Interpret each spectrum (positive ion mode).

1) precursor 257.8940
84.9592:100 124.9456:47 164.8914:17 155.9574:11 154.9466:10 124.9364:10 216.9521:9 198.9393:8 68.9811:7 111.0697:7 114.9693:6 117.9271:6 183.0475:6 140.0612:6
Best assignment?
Reads as inorganic or metal-containing ion. It comes off at 22 s.

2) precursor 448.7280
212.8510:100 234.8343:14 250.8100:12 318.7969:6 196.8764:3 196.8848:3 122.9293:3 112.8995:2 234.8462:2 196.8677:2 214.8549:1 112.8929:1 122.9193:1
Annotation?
Reads as inorganic or metal-containing ion. It comes off at 24 s.

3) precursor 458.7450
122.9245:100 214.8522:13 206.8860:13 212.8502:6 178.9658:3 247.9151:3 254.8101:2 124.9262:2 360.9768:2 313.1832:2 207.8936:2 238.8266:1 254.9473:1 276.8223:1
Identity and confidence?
Reads as inorganic or metal-containing ion. It comes off at 25 s.

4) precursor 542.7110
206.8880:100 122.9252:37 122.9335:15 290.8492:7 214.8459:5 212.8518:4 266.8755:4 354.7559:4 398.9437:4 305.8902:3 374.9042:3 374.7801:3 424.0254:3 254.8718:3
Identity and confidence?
Reads as inorganic or metal-containing ion. It comes off at 25 s.

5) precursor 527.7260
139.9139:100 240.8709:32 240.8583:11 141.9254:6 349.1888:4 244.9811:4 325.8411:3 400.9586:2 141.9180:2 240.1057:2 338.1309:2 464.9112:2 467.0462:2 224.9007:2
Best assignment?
Reads as inorganic or metal-containing ion. It comes off at 27 s.

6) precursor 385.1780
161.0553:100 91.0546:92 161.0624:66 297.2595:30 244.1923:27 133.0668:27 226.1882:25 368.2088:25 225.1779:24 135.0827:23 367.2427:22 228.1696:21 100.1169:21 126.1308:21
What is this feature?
Ion formula probably C21H25N2O5+. It comes off at 289 s.

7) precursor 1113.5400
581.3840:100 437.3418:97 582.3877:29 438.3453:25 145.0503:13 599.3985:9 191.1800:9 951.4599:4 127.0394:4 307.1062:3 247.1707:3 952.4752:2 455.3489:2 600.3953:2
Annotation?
Ion formula probably C55H85O23+. It comes off at 338 s.

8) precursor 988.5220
455.3529:100[C30H47O3+] 353.0708:41[C12H17O12+] 437.3475:32[C23H49O7+] 456.3525:24 335.0671:15 456.3738:14 191.1801:11[C14H23+] 317.0475:9 317.0666:9[C16H13O7+] 287.0743:8[C12H15O8+] 233.1594:8 438.3437:8[C22H48NO7+] 394.0699:7 159.0275:7[C6H7O5+]
Annotation?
Ion formula probably C48H78NO20+. It comes off at 368 s.
Chance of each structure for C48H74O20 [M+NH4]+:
- CC1OC(OC2C(OC3C(OC4CCC5(C)C(CCC6(C)C5CC=C5C7CC(C)(C(=O)O)CCC7(C)CCC56C)C4(C)CO)OC(C(=O)O)C(O)C3O)OC(C(=O)O)C(O)C2O)C(O)C(O)C1O: 0.20
- none of these: 0.80

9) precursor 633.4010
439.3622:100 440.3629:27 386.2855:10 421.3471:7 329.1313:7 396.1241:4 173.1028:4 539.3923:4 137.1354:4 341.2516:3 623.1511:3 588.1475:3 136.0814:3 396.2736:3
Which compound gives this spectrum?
Ion formula probably C36H57O9+. It comes off at 372 s.

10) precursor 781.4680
441.3721:100[C30H49O2+] 423.3638:82[C30H47O+] 442.3778:38 424.3652:19 599.3931:11[C36H55O7+ (loss of C6H14O6)] 129.0548:11[C6H9O3+] 305.0947:10[C23H13O+] 600.3929:9 323.0988:9[C12H19O10+] 207.1757:8[C14H23O+] 441.4013:7 305.0768:7 159.0274:6[C6H7O5+] 405.3507:6[C30H45+]
Annotation?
Ion formula probably C42H69O13+. A better scan would help confirm this. It comes off at 434 s.

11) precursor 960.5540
163.0612:100[C6H11O5+] 321.0803:90[C12H17O10+] 925.5419:78 759.6389:68 783.3664:64 425.3896:62 672.0104:60 407.3705:47[C30H47+] 926.5482:42 912.2919:41 426.3922:40[C26H52NO3+] 677.3950:40 305.1681:36 339.1054:32[C16H19O8+]
Which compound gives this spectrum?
Ion formula probably C48H82NO18+. It comes off at 444 s.

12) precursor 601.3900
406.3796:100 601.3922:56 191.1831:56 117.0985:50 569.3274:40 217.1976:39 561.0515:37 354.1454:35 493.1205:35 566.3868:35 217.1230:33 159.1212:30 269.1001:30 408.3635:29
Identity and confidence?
Ion formula probably C39H53O5+. It comes off at 444 s.

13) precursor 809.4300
439.3605:100[C30H47O2+] 421.3449:35[C30H45O+] 440.3636:28 422.3581:12 421.3642:10[C27H49O3+] 809.4419:9 141.0151:6 159.0378:5 597.3741:4[C36H53O7+] 219.1774:4 177.0377:4[C6H9O6+] 317.0553:4 245.1868:4 457.3742:3
Which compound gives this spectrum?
[M+H]+ of C42H64O15; a weak lead is Oleanane -2H, +1O, 1COOH, O-HexA-HexA, CC1(C(=O)O)CCC2(C)CCC3(C)C(=CCC4C5(C)CCC(OC6OC(C(=O)O)C(O)C(O)C6OC6OC(C(=O)O)C(O)C(O)C6O)C(C)(C)C5CCC43C)C2C1 or something close to it. It comes off at 451 s.

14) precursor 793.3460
155.0716:100[C8H11O3+] 241.1053:41[C12H17O5+] 259.1205:39 345.1570:39[C16H25O8+] 327.1483:26 431.1961:18 449.2130:17[C24H33O8+] 207.0679:13 259.1288:13 259.1081:13 163.0633:11 278.1333:10 517.2260:10[C24H37O12+] 173.0827:9
What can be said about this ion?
Ion formula probably C36H57O19+. Another ion of the same compound would help confirm this. It comes off at 487 s.

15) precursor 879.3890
155.0699:100[C8H11O3+] 241.1081:83[C12H17O5+] 327.1474:45 431.1965:43[C31H27O2+] 259.1168:43[C12H19O6+] 345.1519:35 345.1683:21[C20H25O5+] 413.1752:18[C27H25O4+] 259.1294:15 517.2312:15[C24H37O12+] 277.1351:10 603.2712:10 69.0323:10[C4H5O+] 432.1949:9
Which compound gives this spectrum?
Tentatively CC(O)CC(=O)OC(C)CC(=O)OC(C)CC(=O)OC(C)CC(=O)OC(C)CC(=O)OC(C)CC(=O)OC(C)CC(=O)OC(C)CC(=O)OC(C)CC(=O)OC(C)CC(=O)O (C40H62O21, [M+H]+). It comes off at 509 s.
Chance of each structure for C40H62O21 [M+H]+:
- CC(O)CC(=O)OC(C)CC(=O)OC(C)CC(=O)OC(C)CC(=O)OC(C)CC(=O)OC(C)CC(=O)OC(C)CC(=O)OC(C)CC(=O)OC(C)CC(=O)OC(C)CC(=O)O: 0.57
- none of these: 0.43

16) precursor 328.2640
187.1124:100[C13H15O+ (loss of C9H19N)] 213.1278:25[C15H17O+ (loss of C7H17N)] 171.0786:6 171.0865:6 227.1862:6 309.2489:5 121.1026:5[C9H13+] 286.1999:5 253.1084:5 241.1068:4 223.9837:4 247.1494:4 244.1309:4 269.0535:4
What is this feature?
Ion formula probably C22H34NO+. It comes off at 611 s.

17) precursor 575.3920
320.7034:100 451.3017:97 173.1181:87[C9H17O3+] 375.1763:83[C19H28NaO6+] 152.1157:81 534.2567:80 546.0152:80
Which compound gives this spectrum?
Ion formula probably C32H56NaO7+. Another ion of the same compound would help confirm this. It comes off at 638 s.

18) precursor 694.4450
694.4486:100[C38H65NO8P+ (precursor)] 184.0743:92 184.0836:34 135.0885:5 510.2619:4[C26H41NO7P+ (loss of C12H24O)] 469.2183:4 185.0764:4 185.0835:3 495.2003:3 676.4656:3 274.1100:2 355.3023:2 359.1700:2 377.1945:2
Annotation?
Tentatively the lipid PC 30:6 (C38H64NO8P, [M+H]+). It comes off at 655 s.

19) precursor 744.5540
568.5329:100[C35H70NO4+ (loss of C6H8O6)] 550.5201:91[C35H68NO3+ (loss of C6H10O7)] 569.5339:28 551.5248:26 569.5566:12 726.5497:7[C41H76NO9+ (loss of H2O)] 324.3246:5[C21H42NO+] 532.5076:4[C35H66NO2+] 727.5687:3 716.4849:3 324.3408:3 552.5309:2 570.5453:2 306.3130:2
What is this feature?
C41H78NO10+; most likely C41H77NO10 as [M+H]+. No structure assigned. It comes off at 781 s.
Chance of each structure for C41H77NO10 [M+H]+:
- CCCCCCCCCCCCC(O)C(=O)NC(COC1OC(C(=O)O)C(O)C(O)C1O)C(O)CCCCCCCCCC1CC1CCCCCC: 0.30
- CCCCCCCCCCCCC(O)C(=O)NC(COC1OC(C(=O)O)C(O)C(O)C1O)C(O)CCCCCCCCCC1(CCCCCC)CC1: 0.04
- none of these: 0.66

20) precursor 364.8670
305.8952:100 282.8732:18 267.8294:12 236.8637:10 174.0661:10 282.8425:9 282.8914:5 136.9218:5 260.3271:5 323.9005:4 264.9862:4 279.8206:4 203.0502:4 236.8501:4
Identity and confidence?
Reads as inorganic or metal-containing ion. It comes off at 998 s.

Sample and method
Source given for the study: cover crops
Preparation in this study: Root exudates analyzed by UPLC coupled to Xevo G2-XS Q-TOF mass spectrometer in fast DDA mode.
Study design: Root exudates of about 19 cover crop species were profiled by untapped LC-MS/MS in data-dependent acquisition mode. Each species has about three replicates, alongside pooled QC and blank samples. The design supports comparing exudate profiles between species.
Sample metadata: material: root exudate
Project: CoverCrop RootExudates LCMS/MS DDA
Repository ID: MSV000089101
